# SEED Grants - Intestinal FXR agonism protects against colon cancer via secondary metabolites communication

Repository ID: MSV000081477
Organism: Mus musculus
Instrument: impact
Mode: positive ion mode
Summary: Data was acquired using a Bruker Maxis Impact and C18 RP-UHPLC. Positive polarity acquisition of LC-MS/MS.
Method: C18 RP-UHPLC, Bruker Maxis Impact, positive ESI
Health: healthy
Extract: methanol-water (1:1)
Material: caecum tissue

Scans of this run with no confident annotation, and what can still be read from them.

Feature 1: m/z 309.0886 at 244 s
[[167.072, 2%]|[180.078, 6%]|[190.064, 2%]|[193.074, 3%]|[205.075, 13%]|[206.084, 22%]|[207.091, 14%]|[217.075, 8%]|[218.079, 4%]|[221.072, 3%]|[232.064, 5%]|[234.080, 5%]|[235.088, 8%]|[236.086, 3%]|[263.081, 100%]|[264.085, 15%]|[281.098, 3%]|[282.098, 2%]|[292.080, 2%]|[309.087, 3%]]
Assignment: [M+H]+ of C17H12N2O4, probably Flazin, O=C(O)c1cc2c([nH]c3ccccc32)c(-c2ccc(CO)o2)n1. Likely class: Harmala alkaloids. Estimated probability 0.80.
Chance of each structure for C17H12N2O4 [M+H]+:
- Flazin, O=C(O)c1cc2c([nH]c3ccccc32)c(-c2ccc(CO)o2)n1: 80%
- other: 20%
Peak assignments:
- 206.084 = C14H10N2+•
- 207.091 = C14H11N2+ (loss of C3H2O4)
- 235.088 = C15H11N2O+ (loss of C2H2O3)
- 263.081 = C16H11N2O2+ (loss of CH2O2)
- 309.087 = C17H13N2O4+ (precursor)

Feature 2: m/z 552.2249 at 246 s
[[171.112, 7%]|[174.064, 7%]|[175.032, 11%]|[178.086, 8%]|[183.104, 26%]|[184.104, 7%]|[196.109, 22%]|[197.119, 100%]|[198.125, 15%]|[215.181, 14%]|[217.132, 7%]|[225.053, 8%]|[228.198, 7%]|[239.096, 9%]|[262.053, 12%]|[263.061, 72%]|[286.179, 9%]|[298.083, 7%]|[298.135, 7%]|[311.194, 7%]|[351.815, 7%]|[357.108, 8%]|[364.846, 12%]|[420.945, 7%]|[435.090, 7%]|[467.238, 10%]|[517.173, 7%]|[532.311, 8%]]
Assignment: No formula scored well. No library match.

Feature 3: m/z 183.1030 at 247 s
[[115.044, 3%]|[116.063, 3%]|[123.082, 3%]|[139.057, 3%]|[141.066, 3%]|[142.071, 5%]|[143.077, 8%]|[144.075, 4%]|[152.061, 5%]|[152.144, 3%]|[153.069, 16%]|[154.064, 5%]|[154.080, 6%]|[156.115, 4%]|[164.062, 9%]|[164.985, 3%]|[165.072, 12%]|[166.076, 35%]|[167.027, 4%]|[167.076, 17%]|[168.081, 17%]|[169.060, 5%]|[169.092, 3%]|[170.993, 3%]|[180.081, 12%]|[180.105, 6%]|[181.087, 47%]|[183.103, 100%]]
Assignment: Losses from the precursor: NH3 to 166.076, CH5N to 152.061. No formula scored well. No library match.

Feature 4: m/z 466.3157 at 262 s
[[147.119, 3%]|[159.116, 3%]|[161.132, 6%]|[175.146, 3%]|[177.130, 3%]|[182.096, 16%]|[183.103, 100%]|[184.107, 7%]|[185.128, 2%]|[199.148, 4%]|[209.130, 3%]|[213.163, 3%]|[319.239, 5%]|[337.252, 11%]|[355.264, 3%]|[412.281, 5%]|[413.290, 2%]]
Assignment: The ion is C26H44NO6+. A better scan would help confirm this.

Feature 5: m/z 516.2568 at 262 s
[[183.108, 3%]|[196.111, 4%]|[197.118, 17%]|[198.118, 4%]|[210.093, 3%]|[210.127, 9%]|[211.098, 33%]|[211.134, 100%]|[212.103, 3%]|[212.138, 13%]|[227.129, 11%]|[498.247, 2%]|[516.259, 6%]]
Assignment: Ion formula probably C28H38NO8+. A better scan would help confirm this. Estimated probability 0.57.
Peak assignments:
- 197.118 = C11H17O3+
- 211.098 = C11H15O4+
- 211.134 = C12H19O3+
- 227.129 = C12H19O4+
- 516.259 = C28H38NO8+ (precursor)

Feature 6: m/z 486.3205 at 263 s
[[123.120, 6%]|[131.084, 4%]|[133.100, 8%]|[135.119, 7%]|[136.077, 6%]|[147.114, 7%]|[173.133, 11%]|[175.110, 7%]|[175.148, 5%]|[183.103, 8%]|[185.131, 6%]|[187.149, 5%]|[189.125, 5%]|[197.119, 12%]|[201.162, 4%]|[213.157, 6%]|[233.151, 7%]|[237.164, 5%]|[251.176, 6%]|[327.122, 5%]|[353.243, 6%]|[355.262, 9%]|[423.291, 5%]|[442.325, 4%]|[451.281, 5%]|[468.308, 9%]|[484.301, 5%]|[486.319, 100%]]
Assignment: The ion is C29H44NO5+. A better scan would help confirm this.

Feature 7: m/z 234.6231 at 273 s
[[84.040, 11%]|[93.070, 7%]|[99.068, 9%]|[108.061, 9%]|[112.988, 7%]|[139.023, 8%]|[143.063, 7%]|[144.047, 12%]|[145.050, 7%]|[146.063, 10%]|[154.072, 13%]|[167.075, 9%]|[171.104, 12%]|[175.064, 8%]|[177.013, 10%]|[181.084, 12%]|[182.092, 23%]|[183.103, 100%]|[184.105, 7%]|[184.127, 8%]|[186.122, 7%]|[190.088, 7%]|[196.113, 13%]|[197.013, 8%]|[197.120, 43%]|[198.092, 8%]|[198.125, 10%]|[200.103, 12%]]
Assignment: No formula scored well. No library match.

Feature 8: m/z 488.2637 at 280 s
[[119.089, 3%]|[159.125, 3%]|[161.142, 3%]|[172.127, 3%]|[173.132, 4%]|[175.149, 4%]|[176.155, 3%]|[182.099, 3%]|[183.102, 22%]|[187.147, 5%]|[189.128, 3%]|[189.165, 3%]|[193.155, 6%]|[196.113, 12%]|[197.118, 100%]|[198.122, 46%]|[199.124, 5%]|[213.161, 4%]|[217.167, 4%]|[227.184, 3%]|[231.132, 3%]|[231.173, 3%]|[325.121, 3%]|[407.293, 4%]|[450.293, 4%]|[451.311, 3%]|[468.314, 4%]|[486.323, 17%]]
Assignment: Ion formula probably C27H38NO7+. A better scan would help confirm this. Estimated probability 0.78.
Peak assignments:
- 175.149 = C13H19+
- 183.102 = C10H15O3+
- 196.113 = C14H14N+
- 197.118 = C11H17O3+

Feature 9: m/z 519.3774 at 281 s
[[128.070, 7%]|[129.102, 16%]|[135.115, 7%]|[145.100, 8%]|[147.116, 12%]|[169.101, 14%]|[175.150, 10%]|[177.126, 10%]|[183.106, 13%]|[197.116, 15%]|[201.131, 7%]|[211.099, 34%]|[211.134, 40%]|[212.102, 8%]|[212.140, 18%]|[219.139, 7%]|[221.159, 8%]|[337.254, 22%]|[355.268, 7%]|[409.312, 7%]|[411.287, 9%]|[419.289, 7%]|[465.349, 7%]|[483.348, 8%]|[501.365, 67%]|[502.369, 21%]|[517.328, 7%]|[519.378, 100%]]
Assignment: The ion is C30H51N2O5+. A better scan would help confirm this.

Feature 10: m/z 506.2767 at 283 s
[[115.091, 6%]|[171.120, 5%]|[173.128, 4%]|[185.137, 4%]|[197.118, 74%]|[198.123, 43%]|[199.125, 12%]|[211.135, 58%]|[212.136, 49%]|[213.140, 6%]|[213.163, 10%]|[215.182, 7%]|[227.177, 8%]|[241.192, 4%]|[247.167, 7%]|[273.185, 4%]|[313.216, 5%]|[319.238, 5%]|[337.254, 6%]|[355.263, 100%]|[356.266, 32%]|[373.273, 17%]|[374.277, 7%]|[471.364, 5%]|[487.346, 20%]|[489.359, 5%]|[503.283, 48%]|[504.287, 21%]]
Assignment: The ion is C24H44NO8S+. A better scan would help confirm this.

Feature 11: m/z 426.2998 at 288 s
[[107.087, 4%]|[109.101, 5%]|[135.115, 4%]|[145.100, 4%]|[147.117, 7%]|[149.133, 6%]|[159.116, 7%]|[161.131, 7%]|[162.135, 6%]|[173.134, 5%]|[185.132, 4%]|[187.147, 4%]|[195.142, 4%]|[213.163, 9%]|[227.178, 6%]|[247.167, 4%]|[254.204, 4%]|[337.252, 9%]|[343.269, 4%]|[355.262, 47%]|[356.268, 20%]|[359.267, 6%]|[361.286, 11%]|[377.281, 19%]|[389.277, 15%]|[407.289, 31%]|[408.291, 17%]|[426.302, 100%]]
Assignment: Ion formula probably C27H40NO3+. This spectrum alone may not be enough to confirm it.

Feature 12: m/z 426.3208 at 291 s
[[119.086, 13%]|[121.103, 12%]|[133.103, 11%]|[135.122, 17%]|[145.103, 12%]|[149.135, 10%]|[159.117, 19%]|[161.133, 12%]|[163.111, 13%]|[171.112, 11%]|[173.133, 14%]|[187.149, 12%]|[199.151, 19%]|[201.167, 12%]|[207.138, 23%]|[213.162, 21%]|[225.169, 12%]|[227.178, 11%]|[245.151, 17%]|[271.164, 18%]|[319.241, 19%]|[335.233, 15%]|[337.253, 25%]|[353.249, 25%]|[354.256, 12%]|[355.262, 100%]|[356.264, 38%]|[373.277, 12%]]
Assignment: [M+NH4]+ of C24H40O5; a weak lead is cholic acid, CC(CCC(=O)O)C1CCC2C3C(O)CC4CC(O)CCC4(C)C3CC(O)C12C or something close to it.

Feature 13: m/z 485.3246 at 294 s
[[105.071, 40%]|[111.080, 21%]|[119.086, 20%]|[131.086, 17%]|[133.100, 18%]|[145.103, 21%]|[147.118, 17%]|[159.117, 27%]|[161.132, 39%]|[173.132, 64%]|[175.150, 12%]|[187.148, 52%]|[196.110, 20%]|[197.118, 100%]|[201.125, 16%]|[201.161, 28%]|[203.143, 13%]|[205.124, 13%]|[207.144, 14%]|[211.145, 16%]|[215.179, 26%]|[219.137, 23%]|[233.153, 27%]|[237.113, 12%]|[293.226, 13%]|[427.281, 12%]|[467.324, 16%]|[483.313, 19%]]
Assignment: C30H45O5+; most likely C30H44O5 as [M+H]+. No structure assigned. Estimated probability 0.74.
Peak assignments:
- 111.080 = C7H11O+
- 119.086 = C9H11+
- 131.086 = C10H11+
- 147.118 = C11H15+
- 159.117 = C12H15+
- 161.132 = C12H17+
- 173.132 = C13H17+
- 187.148 = C14H19+
- 196.110 = C11H16O3+•
- 197.118 = C11H17O3+
- 203.143 = C14H19O+
- 237.113 = C13H17O4+
- 293.226 = C22H29+ (loss of C8H16O5)

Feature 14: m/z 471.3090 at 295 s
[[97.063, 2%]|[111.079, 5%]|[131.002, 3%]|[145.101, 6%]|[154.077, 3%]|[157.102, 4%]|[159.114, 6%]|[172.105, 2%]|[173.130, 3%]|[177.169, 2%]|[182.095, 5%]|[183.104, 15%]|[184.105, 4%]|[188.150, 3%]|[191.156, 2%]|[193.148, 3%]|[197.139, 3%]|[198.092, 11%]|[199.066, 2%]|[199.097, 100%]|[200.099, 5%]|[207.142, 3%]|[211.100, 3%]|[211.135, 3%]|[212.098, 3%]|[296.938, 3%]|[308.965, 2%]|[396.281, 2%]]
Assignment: Ion formula probably C29H43O5+. A better scan would help confirm this. Estimated probability 0.74.
Peak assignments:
- 145.101 = C11H13+
- 199.097 = C10H15O4+

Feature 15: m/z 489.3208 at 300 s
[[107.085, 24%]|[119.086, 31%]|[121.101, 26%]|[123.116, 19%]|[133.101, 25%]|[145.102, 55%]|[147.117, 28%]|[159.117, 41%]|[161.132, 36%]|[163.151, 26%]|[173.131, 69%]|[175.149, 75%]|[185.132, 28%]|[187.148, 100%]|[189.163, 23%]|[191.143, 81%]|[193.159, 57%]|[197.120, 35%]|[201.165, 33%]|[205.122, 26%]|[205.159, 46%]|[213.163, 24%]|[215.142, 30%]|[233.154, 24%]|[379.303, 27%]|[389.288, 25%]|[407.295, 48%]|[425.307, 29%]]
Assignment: C29H45O6+; most likely C29H44O6 as [M+H]+. No structure assigned. Estimated probability 0.89.
Chance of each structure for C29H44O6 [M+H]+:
- CC1(C)CCC2(C(=O)O)CCC3=C(CCC4C3(C)CCC3C4(C)CC(O)C(O)C3(C)C(=O)O)C2C1: 15%
- other: 85%
Peak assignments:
- 107.085 = C8H11+
- 119.086 = C9H11+
- 121.101 = C9H13+
- 133.101 = C10H13+
- 145.102 = C11H13+
- 147.117 = C11H15+
- 159.117 = C12H15+
- 161.132 = C12H17+
- 175.149 = C13H19+
- 185.132 = C14H17+
- 187.148 = C14H19+
- 191.143 = C13H19O+
- 193.159 = C13H21O+
- 205.122 = C13H17O2+
- 205.159 = C14H21O+
- 233.154 = C15H21O2+
- 407.295 = C28H39O2+ (loss of CH6O4)
- 425.307 = C28H41O3+ (loss of CH2O2 + H2O)

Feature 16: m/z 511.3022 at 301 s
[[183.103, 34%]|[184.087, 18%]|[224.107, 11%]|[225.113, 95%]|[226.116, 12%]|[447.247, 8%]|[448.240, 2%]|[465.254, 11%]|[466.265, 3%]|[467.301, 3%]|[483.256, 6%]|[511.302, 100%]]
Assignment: Ion formula probably C29H44NaO6+. A better scan would help confirm this. Estimated probability 0.78.
Peak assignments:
- 183.103 = C10H15O3+
- 184.087 = C11H13NaO+•
- 225.113 = C12H17O4+
- 511.302 = C29H44NaO6+ (precursor)

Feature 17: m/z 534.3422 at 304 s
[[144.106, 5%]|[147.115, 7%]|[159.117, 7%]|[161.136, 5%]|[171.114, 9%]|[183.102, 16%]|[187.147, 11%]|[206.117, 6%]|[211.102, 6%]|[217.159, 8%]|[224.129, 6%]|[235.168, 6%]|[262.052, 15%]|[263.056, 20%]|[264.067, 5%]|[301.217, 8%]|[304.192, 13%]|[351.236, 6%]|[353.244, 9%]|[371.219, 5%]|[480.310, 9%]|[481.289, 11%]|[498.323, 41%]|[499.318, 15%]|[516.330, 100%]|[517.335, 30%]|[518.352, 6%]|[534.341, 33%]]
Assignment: Ion formula probably C30H48NO7+.

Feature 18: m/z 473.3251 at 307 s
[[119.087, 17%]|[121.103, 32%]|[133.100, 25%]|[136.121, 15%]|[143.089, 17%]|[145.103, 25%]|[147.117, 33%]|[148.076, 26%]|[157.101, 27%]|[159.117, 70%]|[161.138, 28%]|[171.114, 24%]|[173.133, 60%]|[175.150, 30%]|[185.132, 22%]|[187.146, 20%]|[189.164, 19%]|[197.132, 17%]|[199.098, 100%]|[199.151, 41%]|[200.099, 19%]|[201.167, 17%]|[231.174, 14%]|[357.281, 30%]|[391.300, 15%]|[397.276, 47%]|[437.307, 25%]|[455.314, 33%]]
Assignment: Ion formula probably C29H45O5+.

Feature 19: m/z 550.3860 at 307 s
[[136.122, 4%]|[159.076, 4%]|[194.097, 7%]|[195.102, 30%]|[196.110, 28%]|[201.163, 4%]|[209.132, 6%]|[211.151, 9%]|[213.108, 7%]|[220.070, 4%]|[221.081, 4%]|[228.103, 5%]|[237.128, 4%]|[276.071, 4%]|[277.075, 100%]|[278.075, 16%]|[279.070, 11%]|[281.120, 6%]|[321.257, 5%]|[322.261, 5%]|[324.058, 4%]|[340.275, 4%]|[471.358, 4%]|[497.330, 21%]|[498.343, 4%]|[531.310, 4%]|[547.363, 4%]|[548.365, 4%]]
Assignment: Ion formula probably C30H52N3O6+. A better scan would help confirm this.
